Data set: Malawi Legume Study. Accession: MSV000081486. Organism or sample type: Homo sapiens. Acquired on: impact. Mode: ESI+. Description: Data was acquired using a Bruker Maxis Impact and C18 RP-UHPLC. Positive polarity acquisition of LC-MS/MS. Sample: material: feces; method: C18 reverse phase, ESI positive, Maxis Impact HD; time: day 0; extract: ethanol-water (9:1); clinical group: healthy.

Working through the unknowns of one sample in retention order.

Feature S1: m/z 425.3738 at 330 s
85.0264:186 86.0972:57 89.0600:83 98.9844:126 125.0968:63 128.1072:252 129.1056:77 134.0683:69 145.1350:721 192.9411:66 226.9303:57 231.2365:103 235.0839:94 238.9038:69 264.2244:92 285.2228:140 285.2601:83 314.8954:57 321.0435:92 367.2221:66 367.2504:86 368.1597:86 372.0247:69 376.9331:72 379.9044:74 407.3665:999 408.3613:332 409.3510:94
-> Composition C25H49N2O3+; not identified further. This scan alone may not settle the call.

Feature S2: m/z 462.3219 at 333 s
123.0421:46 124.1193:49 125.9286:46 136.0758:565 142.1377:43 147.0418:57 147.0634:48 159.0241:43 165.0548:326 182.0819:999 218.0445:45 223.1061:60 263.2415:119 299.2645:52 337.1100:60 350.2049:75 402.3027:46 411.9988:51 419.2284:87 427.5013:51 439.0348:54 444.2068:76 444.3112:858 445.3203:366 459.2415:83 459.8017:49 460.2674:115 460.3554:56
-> Likely formula C27H43NO5 ([M+H]+, ion C27H44NO5+).

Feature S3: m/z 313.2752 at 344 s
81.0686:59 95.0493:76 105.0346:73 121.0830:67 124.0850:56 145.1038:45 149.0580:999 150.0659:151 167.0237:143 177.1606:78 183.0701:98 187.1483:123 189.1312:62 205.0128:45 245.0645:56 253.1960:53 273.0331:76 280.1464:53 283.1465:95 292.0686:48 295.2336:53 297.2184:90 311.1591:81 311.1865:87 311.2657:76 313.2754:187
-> Best ion formula, uncertain: C19H37O3+. The call may need more than this one scan. Much of the strong signal is not assigned to this ion.

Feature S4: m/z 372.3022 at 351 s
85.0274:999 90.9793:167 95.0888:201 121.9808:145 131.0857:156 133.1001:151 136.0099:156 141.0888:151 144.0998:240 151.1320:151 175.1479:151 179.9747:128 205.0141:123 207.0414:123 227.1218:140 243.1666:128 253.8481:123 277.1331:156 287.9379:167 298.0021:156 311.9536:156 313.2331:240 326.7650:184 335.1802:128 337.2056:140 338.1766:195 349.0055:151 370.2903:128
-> By mass alone: 131.0857 C10H11+.

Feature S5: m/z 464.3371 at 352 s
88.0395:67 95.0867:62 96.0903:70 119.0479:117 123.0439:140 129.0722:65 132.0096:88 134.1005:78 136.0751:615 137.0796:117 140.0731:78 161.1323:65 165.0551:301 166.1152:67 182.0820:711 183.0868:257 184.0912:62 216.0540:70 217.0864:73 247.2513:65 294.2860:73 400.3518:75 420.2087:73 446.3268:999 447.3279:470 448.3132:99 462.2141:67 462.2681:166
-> Likely formula C27H45NO5 ([M+H]+, ion C27H46NO5+). Likely class: Carboxylic acids and derivatives.
Ranked candidates for C27H45NO5 [M+H]+: CCCCCCCC(O)CCCCCCCCCC(=O)NC(Cc1ccc(O)cc1)C(=O)O (in silico) 0.09; CCCCCCCCCCCCCCCC(O)CC(=O)NC(Cc1ccc(O)cc1)C(=O)O (in silico) 0.08; something else 0.83

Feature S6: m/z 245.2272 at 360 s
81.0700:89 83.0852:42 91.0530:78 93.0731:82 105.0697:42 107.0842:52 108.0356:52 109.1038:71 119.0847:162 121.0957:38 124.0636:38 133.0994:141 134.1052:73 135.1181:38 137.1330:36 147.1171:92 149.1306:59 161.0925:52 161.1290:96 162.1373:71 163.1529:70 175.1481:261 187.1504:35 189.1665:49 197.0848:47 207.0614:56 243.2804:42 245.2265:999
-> Composition C18H29+; not identified further.

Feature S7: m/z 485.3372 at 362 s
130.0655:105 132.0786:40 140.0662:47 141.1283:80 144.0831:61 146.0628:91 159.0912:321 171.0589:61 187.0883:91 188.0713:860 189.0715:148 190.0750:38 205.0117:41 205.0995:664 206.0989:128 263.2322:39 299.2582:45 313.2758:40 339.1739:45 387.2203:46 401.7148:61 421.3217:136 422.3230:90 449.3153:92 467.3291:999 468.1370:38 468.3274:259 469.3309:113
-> Neutral losses: H2O to 467.3291, CH2O2 + H2O to 421.3217. By mass alone: 159.0912 C10H11N2+, 141.1283 C9H17O+, 130.0655 C9H8N+.

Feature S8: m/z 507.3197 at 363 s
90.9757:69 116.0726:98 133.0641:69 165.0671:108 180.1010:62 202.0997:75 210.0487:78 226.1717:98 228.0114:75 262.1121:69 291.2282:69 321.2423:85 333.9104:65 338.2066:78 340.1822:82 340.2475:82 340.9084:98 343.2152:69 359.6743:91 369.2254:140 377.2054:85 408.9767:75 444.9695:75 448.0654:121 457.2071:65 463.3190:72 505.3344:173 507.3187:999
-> Composition C29H44N2NaO4+; not identified further. Another ion of the same compound would help confirm this.
